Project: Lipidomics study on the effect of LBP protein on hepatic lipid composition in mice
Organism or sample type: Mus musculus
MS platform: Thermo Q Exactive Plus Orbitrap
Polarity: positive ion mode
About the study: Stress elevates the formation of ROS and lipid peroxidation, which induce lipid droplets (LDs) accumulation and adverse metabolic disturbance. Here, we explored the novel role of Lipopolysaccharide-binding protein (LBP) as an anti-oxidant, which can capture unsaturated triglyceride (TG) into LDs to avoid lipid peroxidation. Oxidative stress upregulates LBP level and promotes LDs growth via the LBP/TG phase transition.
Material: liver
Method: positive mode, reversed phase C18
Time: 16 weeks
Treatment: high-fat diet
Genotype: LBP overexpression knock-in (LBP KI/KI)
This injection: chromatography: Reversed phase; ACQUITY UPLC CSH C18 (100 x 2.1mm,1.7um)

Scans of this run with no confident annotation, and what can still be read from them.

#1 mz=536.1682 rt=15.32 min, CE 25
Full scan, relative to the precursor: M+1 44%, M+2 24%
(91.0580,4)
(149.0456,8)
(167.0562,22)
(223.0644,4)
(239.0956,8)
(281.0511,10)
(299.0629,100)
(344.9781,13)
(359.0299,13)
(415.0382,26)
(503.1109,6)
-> Reads as siloxane background ion. (p = 0.95)

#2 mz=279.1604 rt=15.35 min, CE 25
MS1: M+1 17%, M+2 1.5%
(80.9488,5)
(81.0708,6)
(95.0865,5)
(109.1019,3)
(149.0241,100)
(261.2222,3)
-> C16H23O4+; most likely C16H22O4 as [M+H]+. No structure assigned. Class: Benzene and substituted derivatives. (p = 0.95).
Structure candidates for C16H22O4 [M+H]+, most likely first: Dibutyl phthalate, CCCCOC(=O)c1ccccc1C(=O)OCCCC, p=0.30 | Diisobutyl phthalate, CC(C)COC(=O)c1ccccc1C(=O)OCC(C)C, p=0.08 | not listed, p=0.62
Peak formulas, by exact mass: 81.0708 = C6H9+ | 95.0865 = C7H11+ | 149.0241 = C8H5O3+

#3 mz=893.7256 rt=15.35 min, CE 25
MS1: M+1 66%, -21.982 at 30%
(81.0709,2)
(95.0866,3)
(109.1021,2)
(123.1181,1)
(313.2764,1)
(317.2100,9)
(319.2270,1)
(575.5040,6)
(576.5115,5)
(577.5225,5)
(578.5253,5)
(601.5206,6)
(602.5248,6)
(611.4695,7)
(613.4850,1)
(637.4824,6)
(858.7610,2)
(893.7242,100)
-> The ion is C55H98NaO7+. Class: Glycerolipids. A better scan would help confirm this. (p = 0.92).
Peak formulas, by exact mass: 81.0709 = C6H9+ | 95.0866 = C7H11+ | 109.1021 = C8H13+ | 123.1181 = C9H15+ | 313.2764 = C19H37O3+ | 319.2270 = C18H32NaO3+ | 575.5040 = C35H68NaO4+ | 601.5206 = C37H70NaO4+ | 611.4695 = C37H64NaO5+ | 613.4850 = C37H66NaO5+ | 893.7242 = C55H98NaO7+ (precursor)

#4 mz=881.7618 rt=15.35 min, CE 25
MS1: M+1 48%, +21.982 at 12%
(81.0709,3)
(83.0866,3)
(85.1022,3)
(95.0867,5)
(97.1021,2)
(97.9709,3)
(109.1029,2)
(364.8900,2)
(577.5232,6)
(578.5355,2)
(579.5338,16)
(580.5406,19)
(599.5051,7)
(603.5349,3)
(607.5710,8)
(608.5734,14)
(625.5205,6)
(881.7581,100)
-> Fragments with one fitting formula: 97.1021 C7H13+, 95.0867 C7H11+, 85.1022 C6H13+, 83.0866 C6H11+, 81.0709 C6H9+.

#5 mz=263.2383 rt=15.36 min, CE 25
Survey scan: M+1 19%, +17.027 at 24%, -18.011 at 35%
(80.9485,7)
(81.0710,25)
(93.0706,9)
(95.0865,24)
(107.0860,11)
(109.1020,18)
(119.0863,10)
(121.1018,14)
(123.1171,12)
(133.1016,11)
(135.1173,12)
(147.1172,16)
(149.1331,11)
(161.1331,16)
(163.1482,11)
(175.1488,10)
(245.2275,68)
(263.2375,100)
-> Neutral losses: H2O to 245.2275. Formula candidates: C18H31O+ (score 0.95, explains 63%). Under C18H31O+: fragments: 245.2275 C18H29+, 175.1488 C13H19+, 161.1331 C12H17+, 149.1331 C11H17+, 147.1172 C11H15+, 135.1173 C10H15+, 133.1016 C10H13+, 123.1171 C9H15+, 119.0863 C9H11+, 109.1020 C8H13+, 107.0860 C8H11+, 95.0865 C7H11+, 93.0706 C7H9+, 81.0710 C6H9+.

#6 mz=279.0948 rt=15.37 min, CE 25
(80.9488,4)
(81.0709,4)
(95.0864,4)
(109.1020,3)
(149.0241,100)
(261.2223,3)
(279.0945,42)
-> Best ion formula, uncertain: C18H16OP+. A better scan would help confirm this. Some main peaks are unassigned, so the spectrum may be mixed. The spectrum may be mixed.

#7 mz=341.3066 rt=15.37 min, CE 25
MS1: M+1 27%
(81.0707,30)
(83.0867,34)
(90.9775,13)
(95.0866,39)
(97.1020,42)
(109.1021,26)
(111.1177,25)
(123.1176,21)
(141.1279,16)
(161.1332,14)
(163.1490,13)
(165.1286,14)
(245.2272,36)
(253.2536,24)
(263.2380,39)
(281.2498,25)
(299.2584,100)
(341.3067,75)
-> C21H41O3+; most likely C21H40O3 as [M+H]+. No structure assigned. (p = 0.83).
Peak formulas, by exact mass: 81.0707 = C6H9+ | 83.0867 = C6H11+ | 95.0866 = C7H11+ | 97.1020 = C7H13+ | 109.1021 = C8H13+ | 111.1177 = C8H15+ | 123.1176 = C9H15+ | 141.1279 = C9H17O+ | 161.1332 = C12H17+ | 163.1490 = C12H19+ | 165.1286 = C11H17O+ | 281.2498 = C18H33O2+ | 341.3067 = C21H41O3+ (precursor)

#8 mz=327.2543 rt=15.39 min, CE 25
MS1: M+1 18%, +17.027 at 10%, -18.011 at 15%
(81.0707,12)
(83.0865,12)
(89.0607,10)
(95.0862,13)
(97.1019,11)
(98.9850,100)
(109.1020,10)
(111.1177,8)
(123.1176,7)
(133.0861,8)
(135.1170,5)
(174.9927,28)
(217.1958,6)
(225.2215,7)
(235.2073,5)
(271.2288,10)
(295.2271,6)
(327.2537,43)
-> The ion is C19H35O4+. A better scan would help confirm this.

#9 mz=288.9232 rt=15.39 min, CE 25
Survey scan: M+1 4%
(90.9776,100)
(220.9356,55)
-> Reads as inorganic or metal-containing ion. A better scan would help confirm this. (p = 0.78)

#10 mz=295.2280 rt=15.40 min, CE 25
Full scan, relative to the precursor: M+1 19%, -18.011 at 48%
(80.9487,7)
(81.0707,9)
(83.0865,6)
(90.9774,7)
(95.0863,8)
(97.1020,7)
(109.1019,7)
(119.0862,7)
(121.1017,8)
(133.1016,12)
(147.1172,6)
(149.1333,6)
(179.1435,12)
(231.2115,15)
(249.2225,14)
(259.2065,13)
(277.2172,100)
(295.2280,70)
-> The ion is C18H31O3+.

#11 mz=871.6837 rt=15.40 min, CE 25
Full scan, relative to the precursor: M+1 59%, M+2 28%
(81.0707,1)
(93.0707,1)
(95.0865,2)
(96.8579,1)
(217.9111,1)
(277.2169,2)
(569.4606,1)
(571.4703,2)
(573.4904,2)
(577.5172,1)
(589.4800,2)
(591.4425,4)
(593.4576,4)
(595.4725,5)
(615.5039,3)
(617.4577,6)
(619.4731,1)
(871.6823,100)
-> C55H92NaO6+; most likely C55H92O6 as [M+Na]+. No structure assigned. Class: Glycerolipids. (p = 0.83).
Peak formulas, by exact mass: 81.0707 = C6H9+ | 93.0707 = C7H9+ | 95.0865 = C7H11+ | 277.2169 = C16H30NaO2+ | 591.4425 = C37H60NaO4+ | 593.4576 = C37H62NaO4+ | 595.4725 = C37H64NaO4+ | 615.5039 = C39H67O5+ | 617.4577 = C39H62NaO4+ | 619.4731 = C39H64NaO4+ | 871.6823 = C55H92NaO6+ (precursor)

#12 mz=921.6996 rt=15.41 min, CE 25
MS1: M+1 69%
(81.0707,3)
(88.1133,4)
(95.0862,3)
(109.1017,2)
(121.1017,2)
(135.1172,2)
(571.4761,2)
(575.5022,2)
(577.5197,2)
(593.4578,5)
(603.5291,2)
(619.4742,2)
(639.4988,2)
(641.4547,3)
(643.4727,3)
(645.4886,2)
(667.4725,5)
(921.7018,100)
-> Best ion formula, uncertain: C59H94NaO6+. Class: Glycerolipids. A better scan would help confirm this. (p = 0.90).
Peak formulas, by exact mass: 81.0707 = C6H9+ | 95.0862 = C7H11+ | 109.1017 = C8H13+ | 135.1172 = C10H15+ | 577.5197 = C35H70NaO4+ | 593.4578 = C37H62NaO4+ | 619.4742 = C39H64NaO4+ | 639.4988 = C39H68NaO5+ | 643.4727 = C41H64NaO4+ | 645.4886 = C41H66NaO4+ | 921.7018 = C59H94NaO6+ (precursor)

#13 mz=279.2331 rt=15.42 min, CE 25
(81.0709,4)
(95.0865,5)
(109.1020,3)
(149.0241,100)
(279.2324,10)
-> The ion is C18H31O2+. Some main peaks are unassigned, so the spectrum may be mixed. The spectrum may be mixed.

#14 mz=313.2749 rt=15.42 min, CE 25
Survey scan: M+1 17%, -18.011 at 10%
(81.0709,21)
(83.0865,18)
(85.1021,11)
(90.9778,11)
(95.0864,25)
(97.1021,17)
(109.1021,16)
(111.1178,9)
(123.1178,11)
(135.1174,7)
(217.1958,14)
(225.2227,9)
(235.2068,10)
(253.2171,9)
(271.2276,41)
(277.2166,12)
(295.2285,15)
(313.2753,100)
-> The ion is C19H37O3+. (p = 0.99).
Peak formulas, by exact mass: 81.0709 = C6H9+ | 83.0865 = C6H11+ | 85.1021 = C6H13+ | 95.0864 = C7H11+ | 97.1021 = C7H13+ | 109.1021 = C8H13+ | 111.1178 = C8H15+ | 123.1178 = C9H15+ | 135.1174 = C10H15+ | 225.2227 = C15H29O+ | 235.2068 = C16H27O+ | 313.2753 = C19H37O3+ (precursor)

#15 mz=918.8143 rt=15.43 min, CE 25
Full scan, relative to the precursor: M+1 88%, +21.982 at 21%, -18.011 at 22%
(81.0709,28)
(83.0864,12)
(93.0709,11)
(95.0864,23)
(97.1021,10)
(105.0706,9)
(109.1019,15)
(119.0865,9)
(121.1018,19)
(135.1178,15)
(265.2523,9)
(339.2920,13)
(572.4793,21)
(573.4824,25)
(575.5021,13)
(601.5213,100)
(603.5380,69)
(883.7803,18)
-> Best ion formula, uncertain: C57H108NO7+. (p = 0.80).
Peak formulas, by exact mass: 81.0709 = C6H9+ | 83.0864 = C6H11+ | 93.0709 = C7H9+ | 95.0864 = C7H11+ | 97.1021 = C7H13+ | 105.0706 = C8H9+ | 109.1019 = C8H13+ | 119.0865 = C9H11+ | 135.1178 = C10H15+ | 339.2920 = C21H39O3+ | 603.5380 = C39H71O4+ | 883.7803 = C57H103O6+

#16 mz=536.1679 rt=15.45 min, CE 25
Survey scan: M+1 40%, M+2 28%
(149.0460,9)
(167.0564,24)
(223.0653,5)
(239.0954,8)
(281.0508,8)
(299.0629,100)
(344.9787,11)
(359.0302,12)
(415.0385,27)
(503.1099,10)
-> Reads as siloxane background ion. (p = 0.95)

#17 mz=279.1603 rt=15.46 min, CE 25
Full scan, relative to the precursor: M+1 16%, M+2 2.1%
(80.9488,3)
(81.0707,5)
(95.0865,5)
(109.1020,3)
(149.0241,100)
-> C16H23O4+; most likely C16H22O4 as [M+H]+. No structure assigned. Class: Benzene and substituted derivatives. (p = 0.95).
Structure candidates for C16H22O4 [M+H]+, most likely first: Dibutyl phthalate, CCCCOC(=O)c1ccccc1C(=O)OCCCC, p=0.30 | Diisobutyl phthalate, CC(C)COC(=O)c1ccccc1C(=O)OCC(C)C, p=0.08 | not listed, p=0.62
Peak formulas, by exact mass: 81.0707 = C6H9+ | 95.0865 = C7H11+ | 149.0241 = C8H5O3+

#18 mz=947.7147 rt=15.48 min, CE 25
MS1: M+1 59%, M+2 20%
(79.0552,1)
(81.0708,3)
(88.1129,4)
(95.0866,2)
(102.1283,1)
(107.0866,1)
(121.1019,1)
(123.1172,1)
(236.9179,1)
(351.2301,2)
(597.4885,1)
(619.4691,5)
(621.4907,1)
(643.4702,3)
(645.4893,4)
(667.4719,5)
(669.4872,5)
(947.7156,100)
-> The ion is C61H96NaO6+. This ion alone may not settle the call.

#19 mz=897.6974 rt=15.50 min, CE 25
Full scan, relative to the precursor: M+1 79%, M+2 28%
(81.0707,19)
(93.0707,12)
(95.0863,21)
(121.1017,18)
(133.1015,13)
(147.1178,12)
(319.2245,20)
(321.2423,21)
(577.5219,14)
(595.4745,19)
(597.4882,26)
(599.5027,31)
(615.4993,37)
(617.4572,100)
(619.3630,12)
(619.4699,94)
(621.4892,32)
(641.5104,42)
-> C57H94NaO6+; most likely C57H94O6 as [M+Na]+. No structure assigned. Class: Glycerolipids. A better scan would help confirm this. (p = 0.90).
Peak formulas, by exact mass: 81.0707 = C6H9+ | 93.0707 = C7H9+ | 95.0863 = C7H11+ | 133.1015 = C10H13+ | 147.1178 = C11H15+ | 321.2423 = C18H34NaO3+ | 595.4745 = C37H64NaO4+ | 597.4882 = C37H66NaO4+ | 615.4993 = C37H68NaO5+ | 617.4572 = C39H62NaO4+ | 621.4892 = C39H66NaO4+

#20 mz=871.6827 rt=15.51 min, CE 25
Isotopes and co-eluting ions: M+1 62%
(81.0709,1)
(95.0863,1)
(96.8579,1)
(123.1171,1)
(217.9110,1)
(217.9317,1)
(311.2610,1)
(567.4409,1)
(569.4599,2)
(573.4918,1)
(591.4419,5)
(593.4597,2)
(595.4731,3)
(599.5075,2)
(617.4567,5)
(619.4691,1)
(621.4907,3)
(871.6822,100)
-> C55H92NaO6+; most likely C55H92O6 as [M+Na]+. No structure assigned. (p = 0.86).
Peak formulas, by exact mass: 81.0709 = C6H9+ | 95.0863 = C7H11+ | 123.1171 = C9H15+ | 311.2610 = C19H35O3+ | 567.4409 = C35H60NaO4+ | 591.4419 = C37H60NaO4+ | 595.4731 = C37H64NaO4+ | 871.6822 = C55H92NaO6+ (precursor)

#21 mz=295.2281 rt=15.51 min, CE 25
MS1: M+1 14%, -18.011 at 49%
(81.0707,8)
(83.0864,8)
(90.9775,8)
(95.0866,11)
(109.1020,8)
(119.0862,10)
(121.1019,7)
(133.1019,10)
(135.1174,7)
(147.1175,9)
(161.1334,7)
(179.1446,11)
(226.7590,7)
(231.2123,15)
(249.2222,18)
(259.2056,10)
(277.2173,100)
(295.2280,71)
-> C18H31O3+; most likely C18H30O3 as [M+H]+. No structure assigned.

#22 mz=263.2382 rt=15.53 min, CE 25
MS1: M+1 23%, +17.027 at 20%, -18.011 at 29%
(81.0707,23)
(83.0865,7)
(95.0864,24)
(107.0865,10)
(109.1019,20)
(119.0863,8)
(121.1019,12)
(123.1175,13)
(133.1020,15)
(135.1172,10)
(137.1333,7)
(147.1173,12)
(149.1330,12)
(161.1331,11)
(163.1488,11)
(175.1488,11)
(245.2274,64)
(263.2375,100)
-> Neutral losses: H2O to 245.2274. Formula candidates: C18H31O+ (score 0.90, explains 54%). Under C18H31O+: main product ions: 245.2274 C18H29+, 175.1488 C13H19+, 163.1488 C12H19+, 161.1331 C12H17+, 149.1330 C11H17+, 147.1173 C11H15+, 137.1333 C10H17+, 135.1172 C10H15+, 133.1020 C10H13+, 123.1175 C9H15+, 119.0863 C9H11+, 109.1019 C8H13+, 107.0865 C8H11+, 95.0864 C7H11+, 83.0865 C6H11+, 81.0707 C6H9+.

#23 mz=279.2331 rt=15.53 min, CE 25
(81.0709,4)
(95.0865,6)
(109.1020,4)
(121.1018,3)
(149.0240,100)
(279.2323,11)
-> The ion is C18H31O2+. Some main peaks are unassigned, so the spectrum may be mixed. The spectrum may be mixed.

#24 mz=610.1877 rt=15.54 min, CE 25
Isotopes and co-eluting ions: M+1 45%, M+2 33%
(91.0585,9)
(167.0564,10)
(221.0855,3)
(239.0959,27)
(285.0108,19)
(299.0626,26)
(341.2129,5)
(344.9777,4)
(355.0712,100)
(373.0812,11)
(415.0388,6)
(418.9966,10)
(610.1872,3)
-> Reads as siloxane background ion. (p = 0.95)

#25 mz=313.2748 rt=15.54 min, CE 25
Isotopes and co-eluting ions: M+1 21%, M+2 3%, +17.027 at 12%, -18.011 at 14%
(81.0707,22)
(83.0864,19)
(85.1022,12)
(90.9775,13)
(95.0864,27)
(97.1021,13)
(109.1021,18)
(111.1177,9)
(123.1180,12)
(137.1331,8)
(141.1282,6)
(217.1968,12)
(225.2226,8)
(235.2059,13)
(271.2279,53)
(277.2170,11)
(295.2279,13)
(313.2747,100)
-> The ion is C19H37O3+. May be an in-source fragment. (p = 0.99).
Peak formulas, by exact mass: 81.0707 = C6H9+ | 83.0864 = C6H11+ | 85.1022 = C6H13+ | 95.0864 = C7H11+ | 97.1021 = C7H13+ | 109.1021 = C8H13+ | 111.1177 = C8H15+ | 123.1180 = C9H15+ | 137.1331 = C10H17+ | 141.1282 = C9H17O+ | 217.1968 = C16H25+ | 225.2226 = C15H29O+ | 313.2747 = C19H37O3+ (precursor)
